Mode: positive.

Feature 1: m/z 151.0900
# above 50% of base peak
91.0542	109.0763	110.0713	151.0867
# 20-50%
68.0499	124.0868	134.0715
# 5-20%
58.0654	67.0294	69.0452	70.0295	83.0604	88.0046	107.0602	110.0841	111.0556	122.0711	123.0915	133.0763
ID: By mass alone: 58.0654 C3H8N+. No formula scored well. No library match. RT = 8.8 min

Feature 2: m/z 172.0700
# above 50% of base peak
130.0611 [C4H8N3O2+ (C2H2O lost)]
# 5-20%
72.0447 [C3H6NO+]	89.0711 [C3H9N2O+ (C3HNO2 lost)]
# below 5%
72.0486	83.0855	91.0291	92.0130	113.0343	132.0559
ID: C6H10N3O3+; most likely C6H9N3O3 as [M+H]+. No structure assigned. RT = 9.9 min

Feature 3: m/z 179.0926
# above 50% of base peak
137.0823 [C6H9N4+ (C2H2O lost)]
# 20-50%
95.0605 [C5H7N2+ (C3H4N2O lost)]
# 5-20%
96.0555 [C4H6N3+ (C4H5NO lost)]	110.0715 [C5H8N3+ (C3H3NO lost)]	120.0557 [C6H6N3+ (C2H5NO lost)]	122.0713 [C6H8N3+ (C2H3NO lost)]	136.0873 [C7H10N3+ (HNCO lost)]	138.0663 [C6H8N3O+ (C2H3N lost)]	138.1024	150.0554	161.0826 [C8H9N4+ (H2O lost)]	179.0932 [C8H11N4O+ (precursor)]
# below 5%
68.0499 [C4H6N+]	81.0450	97.0398 [C4H5N2O+ (C4H6N2 lost)]	138.0856	162.1023
ID: C8H11N4O+; most likely C8H10N4O as [M+H]+. No structure assigned. RT = 10.6 min

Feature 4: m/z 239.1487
# above 50% of base peak
89.0598 [C4H9O2+]
# 20-50%
133.0859 [C6H13O3+]
# 5-20%
95.0858 [C7H11+]
# below 5%
52.3353	63.1703	64.7779	92.1632	97.6966	161.5642	232.4490
ID: Likely pentaethylene glycol, OCCOCCOCCOCCOCCO (C10H22O6, [M+H]+). Likely class: Organooxygen compounds. RT = 10.7 min.
Chance of each structure for C10H22O6 [M+H]+: pentaethylene glycol, OCCOCCOCCOCCOCCO: 0.90 | not listed: 0.10

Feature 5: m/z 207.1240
# above 50% of base peak
165.1136 [C8H13N4+ (C2H2O lost)]	166.0501
# 20-50%
83.0605 [C4H7N2+]	124.0867 [C6H10N3+ (C4H5NO lost)]	148.0867 [C8H10N3+ (C2H5NO lost)]	166.0979 [C8H12N3O+ (C2H3N lost)]	207.1244 [C10H15N4O+ (precursor)]
# 5-20%
137.0822 [C6H9N4+ (C4H6O lost)]
# below 5%
143.9190	158.1963	167.0531
ID: C10H15N4O+; most likely C10H14N4O as [M+H]+. No structure assigned. RT = 9.2 min

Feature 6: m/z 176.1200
# above 50% of base peak
134.0714 [C7H8N3+ (C3H6 lost)]	135.0792 [C7H9N3+•]	176.1184 [C10H14N3+ (precursor)]
# 20-50%
82.0528	95.0604 [C5H7N2+ (C5H7N lost)]
# 5-20%
54.0345 [C3H4N+]	77.0466	91.9271	94.0527 [C5H6N2+•]	108.0683	143.1420
ID: C10H14N3+; most likely C10H13N3 as [M+H]+. No structure assigned. RT = 9.7 min

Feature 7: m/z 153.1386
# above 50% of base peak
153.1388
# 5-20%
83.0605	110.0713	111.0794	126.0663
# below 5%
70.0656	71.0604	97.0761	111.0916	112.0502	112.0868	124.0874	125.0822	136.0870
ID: Ion formula probably C9H17N2+. This ion alone may not settle the call. RT = 10.5 min

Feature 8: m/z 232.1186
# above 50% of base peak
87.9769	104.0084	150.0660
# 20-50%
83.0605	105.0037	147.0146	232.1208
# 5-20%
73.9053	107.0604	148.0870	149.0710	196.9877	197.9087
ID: By mass alone: 148.0870 C8H10N3+, 107.0604 C6H7N2+, 83.0605 C4H7N2+. No formula scored well. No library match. RT = 10.0 min

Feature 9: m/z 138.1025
# above 50% of base peak
138.1025 [C7H12N3+ (precursor)]
# 20-50%
56.0500 [C3H6N+ (C4H6N2 lost)]	97.0761 [C5H9N2+ (C2H3N lost)]	111.0553
# 5-20%
54.0344 [C3H4N+ (C4H8N2 lost)]	55.0421	69.0452 [C3H5N2+ (C4H7N lost)]	95.0603 [C5H7N2+ (C2H5N lost)]	96.0556 [C4H6N3+ (C3H6 lost)]	97.0397	97.0639	121.0762 [C7H9N2+ (NH3 lost)]
# below 5%
57.0451 [C2H5N2+ (C5H7N lost)]	70.0290	80.0497 [C5H6N+ (C2H6N2 lost)]	81.0448 [C4H5N2+ (C3H7N lost)]	96.0807 [C6H10N+ (CH2N2 lost)]	98.0477	98.0713 [C4H8N3+ (C3H4 lost)]	98.0797	98.0955	109.0761 [C6H9N2+ (CH3N lost)]	110.0599	110.0710 [C5H8N3+ (C2H4 lost)]	122.0712 [C6H8N3+ (CH4 lost)]	123.0674	130.1663
ID: The ion is C7H12N3+. RT = 10.6 min

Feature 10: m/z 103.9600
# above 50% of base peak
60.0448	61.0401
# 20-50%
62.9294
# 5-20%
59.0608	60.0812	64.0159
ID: No formula scored well. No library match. RT = 10.3 min

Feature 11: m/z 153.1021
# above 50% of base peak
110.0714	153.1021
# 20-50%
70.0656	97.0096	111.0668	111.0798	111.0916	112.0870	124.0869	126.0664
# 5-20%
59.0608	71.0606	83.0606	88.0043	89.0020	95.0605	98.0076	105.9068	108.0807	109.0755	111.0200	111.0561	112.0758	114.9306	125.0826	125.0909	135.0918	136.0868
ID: Ion formula probably C8H13N2O+. RT = 8.6 min

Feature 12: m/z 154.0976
# above 50% of base peak
112.0871 [C5H10N3+ (C2H2O lost)]
# 20-50%
95.0604 [C5H7N2+ (C2H5NO lost)]	110.0713 [C5H8N3+ (C2H4O lost)]	111.0795	111.0915 [C6H11N2+ (HNCO lost)]	126.0666 [C5H8N3O+ (C2H4 lost)]	136.0872 [C7H10N3+ (H2O lost)]	154.0975 [C7H12N3O+ (precursor)]
# 5-20%
60.0449 [C2H6NO+ (C5H6N2 lost)]	67.0547 [C5H7+ (C2H5N3O lost)]	68.0500 [C4H6N+ (C3H6N2O lost)]	70.0656 [C4H8N+ (C3H4N2O lost)]	71.0608 [C3H7N2+ (C4H5NO lost)]	72.0447 [C3H6NO+ (C4H6N2 lost)]	83.0494 [C5H7O+ (C2H5N3 lost)]	83.0606 [C4H7N2+ (C3H5NO lost)]	97.0761 [C5H9N2+ (C2H3NO lost)]	109.0761 [C6H9N2+ (CH3NO lost)]	113.0713 [C5H9N2O+ (C2H3N lost)]	113.1073	114.1029	136.0396	138.1026
# below 5%
69.0702 [C5H9+ (C2H3N3O lost)]	72.0811 [C4H10N+ (C3H2N2O lost)]	85.0760 [C4H9N2+ (C3H3NO lost)]	111.0444	137.1076
ID: [M+H]+ of C7H11N3O; best candidate, uncertain: N-Acetylhistamine, CC(=O)NCCc1c[nH]cn1. RT = 10.6 min.
Chance of each structure for C7H11N3O [M+H]+: N-Acetylhistamine, CC(=O)NCCc1c[nH]cn1: 0.56 | not listed: 0.44

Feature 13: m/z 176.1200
# above 50% of base peak
134.0709 [C7H8N3+ (C3H6 lost)]	135.0792 [C7H9N3+•]	176.1187 [C10H14N3+ (precursor)]
# 20-50%
82.0529
# 5-20%
54.0345 [C3H4N+]	95.0606 [C5H7N2+ (C5H7N lost)]	107.9672	136.0867 [C7H10N3+ (C3H4 lost)]
# below 5%
67.0000
ID: C10H14N3+; most likely C10H13N3 as [M+H]+. No structure assigned. RT = 10.4 min

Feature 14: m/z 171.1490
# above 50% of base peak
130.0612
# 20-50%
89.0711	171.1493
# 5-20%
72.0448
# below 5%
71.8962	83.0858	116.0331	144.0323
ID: C9H19N2O+; most likely C9H18N2O as [M+H]+. No structure assigned. Some main peaks are unassigned, so the spectrum may be mixed. RT = 10.2 min

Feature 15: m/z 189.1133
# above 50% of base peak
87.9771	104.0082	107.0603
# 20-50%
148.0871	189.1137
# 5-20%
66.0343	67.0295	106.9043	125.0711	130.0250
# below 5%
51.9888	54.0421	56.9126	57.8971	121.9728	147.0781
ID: Ion formula probably C10H13N4+. This ion alone may not settle the call. Some main peaks are unassigned, so the spectrum may be mixed. RT = 9.3 min

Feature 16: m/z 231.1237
# above 50% of base peak
231.1236 [C12H15N4O+ (precursor)]
# 20-50%
87.9769	149.0709 [C8H9N2O+ (C4H6N2 lost)]	150.0665 [C7H8N3O+ (C5H7N lost)]
# 5-20%
98.1337	104.0082	148.0873 [C8H10N3+ (C4H5NO lost)]	190.0969 [C10H12N3O+ (C2H3N lost)]
ID: Ion formula probably C12H15N4O+. RT = 10.1 min

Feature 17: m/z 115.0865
# above 50% of base peak
73.0763 [C3H9N2+ (C2H2O lost)]
# 20-50%
56.0500 [C3H6N+ (C2H5NO lost)]	59.0608 [C2H7N2+ (C3H4O lost)]
# 5-20%
70.0654 [C4H8N+ (CH3NO lost)]	74.0603 [C3H8NO+ (C2H3N lost)]	115.0867 [C5H11N2O+ (precursor)]
# below 5%
57.0340	60.0448 [C2H6NO+ (C3H5N lost)]	72.0811	74.0966
ID: C5H11N2O+; most likely C5H10N2O as [M+H]+. No structure assigned. RT = 10.7 min.
Chance of each structure for C5H10N2O [M+H]+: N-(1-aminopropylidene)acetamide, CCC(N)=NC(C)=O: 0.12 | N-ethanimidoyl-N-methylacetamide, CC(=N)N(C)C(C)=O: 0.05 | not listed: 0.83

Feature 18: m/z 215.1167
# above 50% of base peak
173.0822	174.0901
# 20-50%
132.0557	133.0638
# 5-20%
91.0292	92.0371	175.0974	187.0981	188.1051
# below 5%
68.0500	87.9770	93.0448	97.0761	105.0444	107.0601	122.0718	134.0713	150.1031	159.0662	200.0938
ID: Neutral losses: HCN to 188.1051. By mass alone: 173.0822 C9H9N4+, 91.0292 C5H3N2+. No formula scored well. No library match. RT = 10.6 min

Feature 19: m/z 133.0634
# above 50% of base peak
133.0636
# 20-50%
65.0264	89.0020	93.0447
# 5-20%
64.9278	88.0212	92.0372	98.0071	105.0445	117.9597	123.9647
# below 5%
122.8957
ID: By mass alone: 105.0445 C6H5N2+, 93.0447 C5H5N2+. No formula scored well. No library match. RT = 9.1 min

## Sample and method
Organism or sample type: Homo sapiens
MS platform: Q Exactive
Preparation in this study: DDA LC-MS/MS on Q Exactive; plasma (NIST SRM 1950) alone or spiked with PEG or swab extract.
Study design: Evaluation dataset for a computational Kendrick mass filter that removes oligomer (polymer) ions from mass spectra. Runs include plasma reference material, plasma spiked with polyethylene glycol or swab extract, and the polymer and swab extract alone.
This injection: treatment: spiked with polyethylene glycol; method: DDA, Q Exactive; material: plasma (NIST SRM 1950)
Project: KendrickMassFilter EvaluationDataset PUBLIC
MassIVE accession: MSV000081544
